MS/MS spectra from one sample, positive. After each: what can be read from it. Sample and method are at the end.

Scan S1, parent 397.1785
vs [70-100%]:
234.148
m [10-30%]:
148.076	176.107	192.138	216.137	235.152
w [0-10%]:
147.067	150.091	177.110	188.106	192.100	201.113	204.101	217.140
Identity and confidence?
Best ion formula, uncertain: C19H29N2O5S+. RT 126 s.
Assigned peaks: 148.076 C9H10NO+; 150.091 C9H12NO+; 176.107 C11H14NO+; 192.138 C12H18NO+; 201.113 C10H17O4+; 234.148 C14H20NO2+

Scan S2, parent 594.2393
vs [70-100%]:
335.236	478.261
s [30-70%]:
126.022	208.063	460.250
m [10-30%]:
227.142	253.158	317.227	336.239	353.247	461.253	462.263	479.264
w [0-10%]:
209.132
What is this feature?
C26H44NO10S2+; most likely C26H43NO10S2 as [M+H]+. No structure assigned. RT 124 s.
Assigned peaks: 126.022 C2H8NO3S+; 208.063 C7H14NO4S+; 209.132 C16H17+; 227.142 C16H19O+; 253.158 C18H21O+; 317.227 C24H29+; 335.236 C24H31O+; 353.247 C24H33O2+; 460.250 C23H40O7S+•

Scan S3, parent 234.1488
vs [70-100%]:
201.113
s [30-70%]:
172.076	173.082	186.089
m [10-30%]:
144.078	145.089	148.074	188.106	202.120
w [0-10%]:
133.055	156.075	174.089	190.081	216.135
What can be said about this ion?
Ion formula C14H20NO2+; adduct and structure open. A better scan would help confirm this. RT 126 s.

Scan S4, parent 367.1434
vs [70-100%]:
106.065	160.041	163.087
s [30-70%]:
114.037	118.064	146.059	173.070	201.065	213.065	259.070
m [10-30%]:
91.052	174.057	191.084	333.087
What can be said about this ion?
Best ion formula, uncertain: C16H23N4O4S+. RT 105 s.
Assigned peaks: 106.065 C7H8N+; 114.037 C5H8NS+; 118.064 C8H8N+; 146.059 C9H8NO+; 163.087 C9H11N2O+; 173.070 C10H9N2O+; 174.057 C7H12NO2S+; 259.070 C13H11N2O4+
Chance of each structure: 22% Ampicillin, CC1(C)SC2C(NC(=O)C(N)c3ccccc3)C(=O)N2C1C(=O)O as [M+NH4]+; 8% CC1(C)SC(C(NC(=O)C(N)c2ccccc2)C(N)=O)NC1C(=O)O as [M+H]+ (in silico); 70% other

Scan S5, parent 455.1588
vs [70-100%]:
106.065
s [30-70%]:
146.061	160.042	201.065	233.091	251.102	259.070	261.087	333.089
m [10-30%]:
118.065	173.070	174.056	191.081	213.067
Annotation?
C19H27N4O7S+; most likely C19H26N4O7S as [M+H]+. No structure assigned. RT 106 s.
Assigned peaks: 106.065 C7H8N+; 118.065 C8H8N+; 146.061 C9H8NO+; 160.042 C6H10NO2S+; 173.070 C10H9N2O+; 191.081 C10H11N2O2+; 233.091 C12H13N2O3+; 251.102 C12H15N2O4+; 333.089 C16H17N2O4S+
Chance of each structure for C19H26N4O7S [M+H]+: 15% CC1(C)SC(C(NC(=O)C(N)c2ccccc2)C(=O)NC(CO)C(=O)O)NC1C(=O)O (in silico); 85% other

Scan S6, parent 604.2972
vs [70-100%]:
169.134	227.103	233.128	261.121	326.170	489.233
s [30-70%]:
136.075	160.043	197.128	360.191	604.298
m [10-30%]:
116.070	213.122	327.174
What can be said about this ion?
Likely beta-casochemotide-1, CC(C)C(NC(=O)C1CCCN1C(=O)C(N)Cc1ccc(O)cc1)C(=O)NC(CCC(=O)O)C(=O)N1CCCC1C(=O)O or a close isomer (C29H41N5O9, [M+H]+). Class: Polypeptides. RT 112 s.
Assigned peaks: 116.070 C5H10NO2+; 136.075 C8H10NO+; 169.134 C9H17N2O+; 197.128 C10H17N2O2+; 213.122 C10H17N2O3+; 227.103 C10H15N2O4+; 233.128 C13H17N2O2+; 326.170 C15H24N3O5+; 360.191 C19H26N3O4+; 489.233 C24H33N4O7+; 604.298 C29H42N5O9+ (precursor)
Chance of each structure for C29H41N5O9 [M+H]+: 71% beta-casochemotide-1, CC(C)C(NC(=O)C1CCCN1C(=O)C(N)Cc1ccc(O)cc1)C(=O)NC(CCC(=O)O)C(=O)N1CCCC1C(=O)O; 29% other

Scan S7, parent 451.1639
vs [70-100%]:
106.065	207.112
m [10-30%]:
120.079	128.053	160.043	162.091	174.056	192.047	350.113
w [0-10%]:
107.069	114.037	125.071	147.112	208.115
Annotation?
Tentatively CC(O)C(N)C(=O)NC(C(=O)NC1C(=O)N2C1SC(C)(C)C2C(=O)O)c1ccccc1 or a related isomer (C20H26N4O6S, [M+H]+). RT 118 s.
Assigned peaks: 106.065 C7H8N+; 114.037 C5H8NS+; 125.071 C6H9N2O+; 128.053 C6H10NS+; 160.043 C6H10NO2S+; 162.091 C10H12NO+; 174.056 C10H8NO2+; 192.047 C10H10NOS+; 207.112 C11H15N2O2+; 350.113 C19H16N3O4+
Chance of each structure for C20H26N4O6S [M+H]+: 52% CC(O)C(N)C(=O)NC(C(=O)NC1C(=O)N2C1SC(C)(C)C2C(=O)O)c1ccccc1; 48% other

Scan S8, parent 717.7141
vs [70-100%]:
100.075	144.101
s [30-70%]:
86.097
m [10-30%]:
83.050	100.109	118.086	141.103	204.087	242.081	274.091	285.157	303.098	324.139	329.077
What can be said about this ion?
Low-mass fragments fit 118.086 C5H12NO2+, 86.097 C5H12N+, 83.050 C5H7O+. No confident formula. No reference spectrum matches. RT 99 s.

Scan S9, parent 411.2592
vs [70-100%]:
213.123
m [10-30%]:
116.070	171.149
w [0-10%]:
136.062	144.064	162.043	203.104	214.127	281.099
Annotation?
Likely CC(C)C(N)C(=O)NC(C(=O)N1CCCC1C(=O)N1CCCC1C(=O)O)C(C)C or a close isomer (C20H34N4O5, [M+H]+). Class: Polypeptides. RT 100 s.
Assigned peaks: 116.070 C5H10NO2+; 171.149 C9H19N2O+; 213.123 C10H17N2O3+
Chance of each structure for C20H34N4O5 [M+H]+: 76% CC(C)C(N)C(=O)NC(C(=O)N1CCCC1C(=O)N1CCCC1C(=O)O)C(C)C; 24% other

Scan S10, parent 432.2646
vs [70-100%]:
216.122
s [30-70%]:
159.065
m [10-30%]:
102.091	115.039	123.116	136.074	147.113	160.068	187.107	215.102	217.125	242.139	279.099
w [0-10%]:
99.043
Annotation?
Low-mass fragments fit 123.116 C9H15+, 115.039 C5H7O3+. No confident formula. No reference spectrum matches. RT 124 s.

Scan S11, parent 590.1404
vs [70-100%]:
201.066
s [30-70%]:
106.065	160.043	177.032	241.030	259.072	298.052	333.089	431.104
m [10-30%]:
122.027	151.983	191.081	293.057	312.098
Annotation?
C22H32N5O8S3+; most likely C22H31N5O8S3 as [M+H]+. No structure assigned. RT 105 s.
Assigned peaks: 106.065 C7H8N+; 122.027 C3H8NO2S+; 160.043 C6H10NO2S+; 177.032 C5H9N2O3S+; 191.081 C10H11N2O2+; 201.066 C11H9N2O2+
Chance of each structure for C22H31N5O8S3 [M+H]+: 21% CC1(C)SC(C(NC(=O)C(N)c2ccccc2)C(=O)NC(CSSCC(N)C(=O)O)C(=O)O)NC1C(=O)O (in silico); 79% other

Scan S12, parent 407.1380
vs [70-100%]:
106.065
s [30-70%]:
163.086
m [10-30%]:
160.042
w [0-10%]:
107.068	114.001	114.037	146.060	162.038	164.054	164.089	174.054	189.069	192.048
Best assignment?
Tentatively CNC(=O)NC(C(=O)NC1C(=O)N2C1SC(C)(C)C2C(=O)O)c1ccccc1 or a related isomer (C18H22N4O5S, [M+H]+). RT 114 s.
Assigned peaks: 106.065 C7H8N+; 114.037 C5H8NS+; 160.042 C6H10NO2S+; 163.086 C9H11N2O+; 174.054 C10H8NO2+; 192.048 C10H10NOS+
Chance of each structure for C18H22N4O5S [M+H]+: 30% CC1(C)SC2C(NC(=O)C(NC(=O)CN)c3ccccc3)C(=O)N2C1C(=O)O; 11% CNC(=O)NC(C(=O)NC1C(=O)N2C1SC(C)(C)C2C(=O)O)c1ccccc1; 59% other

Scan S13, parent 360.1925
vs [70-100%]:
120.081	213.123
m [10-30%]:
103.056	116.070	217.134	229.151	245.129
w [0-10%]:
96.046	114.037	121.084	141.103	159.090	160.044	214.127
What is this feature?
Likely Phe-Pro-Pro, NC(Cc1ccccc1)C(=O)N1CCCC1C(=O)N1CCCC1C(=O)O or a close isomer (C19H25N3O4, [M+H]+). RT 115 s.
Assigned peaks: 116.070 C5H10NO2+; 120.081 C8H10N+; 141.103 C7H13N2O+; 213.123 C10H17N2O3+; 217.134 C13H17N2O+; 245.129 C14H17N2O2+
Chance of each structure for C19H25N3O4 [M+H]+: 72% Phe-Pro-Pro, NC(Cc1ccccc1)C(=O)N1CCCC1C(=O)N1CCCC1C(=O)O; 28% other

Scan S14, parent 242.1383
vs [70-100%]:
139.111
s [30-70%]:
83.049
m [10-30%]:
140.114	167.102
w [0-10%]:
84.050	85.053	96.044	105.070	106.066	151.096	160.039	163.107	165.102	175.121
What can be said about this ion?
Best ion formula, uncertain: C12H20NO4+. RT 124 s.
Assigned peaks: 83.049 C5H7O+; 139.111 C9H15O+

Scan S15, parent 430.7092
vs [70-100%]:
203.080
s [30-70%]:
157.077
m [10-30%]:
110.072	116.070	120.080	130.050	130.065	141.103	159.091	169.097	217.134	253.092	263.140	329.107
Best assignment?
Low-mass fragments fit 159.091 C10H11N2+, 141.103 C7H13N2O+, 130.065 C9H8N+, 130.050 C5H8NO3+, 120.080 C8H10N+, 116.070 C5H10NO2+. No confident formula. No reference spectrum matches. RT 118 s.

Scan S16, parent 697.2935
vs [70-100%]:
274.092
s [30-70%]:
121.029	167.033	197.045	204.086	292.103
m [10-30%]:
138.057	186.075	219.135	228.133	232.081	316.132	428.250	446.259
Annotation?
No confident formula. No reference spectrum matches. RT 98 s.

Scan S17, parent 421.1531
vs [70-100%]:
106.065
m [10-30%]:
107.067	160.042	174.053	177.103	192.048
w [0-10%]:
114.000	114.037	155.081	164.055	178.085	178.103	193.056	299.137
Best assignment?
Tentatively CC(N)C(=O)NC(C(=O)NC1C(=O)N2C1SC(C)(C)C2C(=O)O)c1ccccc1 or a related isomer (C19H24N4O5S, [M+H]+). Class: Peptidomimetics. RT 119 s.
Assigned peaks: 106.065 C7H8N+; 114.037 C5H8NS+; 155.081 C7H11N2O2+; 160.042 C6H10NO2S+; 164.055 C5H10NO5+; 177.103 C10H13N2O+; 192.048 C10H10NOS+; 193.056 C4H9N4O5+
Chance of each structure for C19H24N4O5S [M+H]+: 58% CC(N)C(=O)NC(C(=O)NC1C(=O)N2C1SC(C)(C)C2C(=O)O)c1ccccc1; 42% other

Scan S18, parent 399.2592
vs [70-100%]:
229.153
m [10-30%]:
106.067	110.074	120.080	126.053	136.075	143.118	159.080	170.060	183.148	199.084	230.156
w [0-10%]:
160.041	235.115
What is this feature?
C19H35N4O5+; most likely C19H34N4O5 as [M+H]+. No structure assigned. RT 113 s.

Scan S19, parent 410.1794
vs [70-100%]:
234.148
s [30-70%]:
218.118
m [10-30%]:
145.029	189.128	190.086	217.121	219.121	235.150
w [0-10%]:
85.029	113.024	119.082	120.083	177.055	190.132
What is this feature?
Best ion formula, uncertain: C20H28NO8+. A better scan would help confirm this. RT 133 s.
Assigned peaks: 85.029 C4H5O2+; 113.024 C5H5O3+; 145.029 C9H5O2+; 177.055 C10H9O3+; 189.128 C13H17O+; 190.086 C11H12NO2+; 217.121 C14H17O2+; 218.118 C13H16NO2+; 234.148 C14H20NO2+

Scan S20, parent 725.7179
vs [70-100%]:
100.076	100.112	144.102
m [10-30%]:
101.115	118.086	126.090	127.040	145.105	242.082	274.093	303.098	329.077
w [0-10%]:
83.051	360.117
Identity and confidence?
Low-mass fragments fit 118.086 C5H12NO2+, 100.112 C6H14N+. No confident formula. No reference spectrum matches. RT 97 s.

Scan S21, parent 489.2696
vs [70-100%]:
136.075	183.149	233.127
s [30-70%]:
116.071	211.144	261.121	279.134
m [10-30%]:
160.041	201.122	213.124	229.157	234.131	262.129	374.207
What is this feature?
Ion formula C25H37N4O6+; adduct and structure open. RT 117 s.
Assigned peaks: 116.071 C5H10NO2+; 136.075 C8H10NO+; 183.149 C10H19N2O+; 211.144 C11H19N2O2+; 213.124 C10H17N2O3+; 229.157 C14H19N3+•; 262.129 C11H20NO6+; 279.134 C14H19N2O4+; 374.207 C20H28N3O4+

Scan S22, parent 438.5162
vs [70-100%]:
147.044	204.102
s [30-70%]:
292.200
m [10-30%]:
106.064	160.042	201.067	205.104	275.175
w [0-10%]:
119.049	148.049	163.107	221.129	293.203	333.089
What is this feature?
No confident formula. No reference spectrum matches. RT 117 s.

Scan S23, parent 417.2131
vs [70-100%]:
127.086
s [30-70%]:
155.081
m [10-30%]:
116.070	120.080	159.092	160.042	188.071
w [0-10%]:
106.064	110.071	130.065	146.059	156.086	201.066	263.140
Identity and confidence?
C21H29N4O5+; most likely C21H28N4O5 as [M+H]+. No structure assigned. RT 116 s.
Assigned peaks: 106.064 C7H8N+; 110.071 C5H8N3+; 116.070 C5H10NO2+; 120.080 C8H10N+; 127.086 C6H11N2O+; 130.065 C9H8N+; 146.059 C9H8NO+; 155.081 C7H11N2O2+; 159.092 C10H11N2+; 188.071 C11H10NO2+; 201.066 C11H9N2O2+; 263.140 C14H19N2O3+
Chance of each structure for C21H28N4O5 [M+H]+: 6% NCC(=O)N1CCCC1C(=O)NC(Cc1ccccc1)C(=O)N1CCCC1C(=O)O (in silico); 5% NC(Cc1ccccc1)C(=O)N1CCCC1C(=O)NCC(=O)N1CCCC1C(=O)O; 3% NCC(=O)N1CCCC1C(=O)N1CCCC1C(=O)NC(Cc1ccccc1)C(=O)O (in silico); 3% CC=C(NC(=O)C(C)N)C(=O)NC(Cc1ccccc1)C(=O)N1CCCC1C(=O)O (in silico); 83% other

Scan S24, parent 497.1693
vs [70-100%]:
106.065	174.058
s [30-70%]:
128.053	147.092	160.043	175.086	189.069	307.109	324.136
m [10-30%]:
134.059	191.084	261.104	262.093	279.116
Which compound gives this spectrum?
Reads as calcium adduct ion (CaC17H35N3O9S+). RT 107 s.

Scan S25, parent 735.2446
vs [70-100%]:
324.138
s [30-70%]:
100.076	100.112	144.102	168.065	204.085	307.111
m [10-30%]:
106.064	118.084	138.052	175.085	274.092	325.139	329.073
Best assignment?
Best ion formula, uncertain: C32H43N6O10S2+. A better scan would help confirm this. RT 101 s.
Assigned peaks: 100.076 C5H10NO+; 100.112 C6H14N+; 106.064 C7H8N+; 144.102 C7H14NO2+; 168.065 C8H10NO3+; 175.085 C8H9N5+•
Chance of each structure for C16H21N3O5S [2M+H]+: 30% CC1(C)SC(C(NC(=O)C(N)c2ccccc2)C(=O)O)NC1C(=O)O; 70% other

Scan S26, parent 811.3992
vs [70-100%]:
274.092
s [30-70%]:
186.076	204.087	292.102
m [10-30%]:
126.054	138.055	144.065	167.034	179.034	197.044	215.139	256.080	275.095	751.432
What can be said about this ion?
Low-mass fragments fit 144.065 C6H10NO3+, 138.055 C7H8NO2+. No confident formula. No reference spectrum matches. RT 113 s.

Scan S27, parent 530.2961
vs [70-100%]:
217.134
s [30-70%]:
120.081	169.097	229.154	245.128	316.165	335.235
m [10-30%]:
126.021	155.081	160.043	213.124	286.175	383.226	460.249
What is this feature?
C27H40N5O6+; most likely C27H39N5O6 as [M+H]+. No structure assigned. RT 121 s.
Assigned peaks: 120.081 C8H10N+; 155.081 C7H11N2O2+; 169.097 C8H13N2O2+; 213.124 C10H17N2O3+; 217.134 C13H17N2O+; 229.154 C11H21N2O3+; 245.128 C14H17N2O2+; 286.175 C13H24N3O4+; 316.165 C17H22N3O3+; 335.235 C22H29N3+•; 460.249 C27H32N4O3+•

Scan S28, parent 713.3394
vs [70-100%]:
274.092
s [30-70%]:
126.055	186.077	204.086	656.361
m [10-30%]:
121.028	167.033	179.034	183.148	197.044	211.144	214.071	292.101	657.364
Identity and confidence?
Low-mass fragments fit 126.055 C6H8NO2+. No confident formula. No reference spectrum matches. RT 107 s.

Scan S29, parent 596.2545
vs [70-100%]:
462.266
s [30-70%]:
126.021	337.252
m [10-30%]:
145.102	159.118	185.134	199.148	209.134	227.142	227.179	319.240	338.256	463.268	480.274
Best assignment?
Tentatively 3-Sulfocholyltaurine, CC(CCC(=O)NCCS(=O)(=O)O)C1CCC2C3C(O)CC4CC(OS(=O)(=O)O)CCC4(C)C3CC(O)C12C or a related isomer (C26H45NO10S2, [M+H]+). RT 131 s.
Assigned peaks: 126.021 C2H8NO3S+; 145.102 C11H13+; 199.148 C15H19+; 227.142 C16H19O+; 227.179 C17H23+; 319.240 C24H31+; 337.252 C24H33O+
Chance of each structure for C26H45NO10S2 [M+H]+: 40% 3-Sulfocholyltaurine, CC(CCC(=O)NCCS(=O)(=O)O)C1CCC2C3C(O)CC4CC(OS(=O)(=O)O)CCC4(C)C3CC(O)C12C; 13% CC(CCC(=O)NCCS(=O)(=O)O)C1CCC2C3C(OS(=O)(=O)O)CC4CC(O)CCC4(C)C3CC(O)C12C; 6% CC(CCC(=O)NCCS(=O)(=O)O)C1CCC2C3C(OS(=O)(=O)O)C(O)C4CC(O)CCC4(C)C3CCC12C; 41% other

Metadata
Organism: Mus musculus
Mass spectrometer: impact
Study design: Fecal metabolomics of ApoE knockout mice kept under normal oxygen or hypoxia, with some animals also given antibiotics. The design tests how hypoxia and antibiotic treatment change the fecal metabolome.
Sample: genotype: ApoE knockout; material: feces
Dataset: ApoE-Knockout Mice Hypoxia Antibiotics
Keywords: Fecal, Mouse, Hypoxia
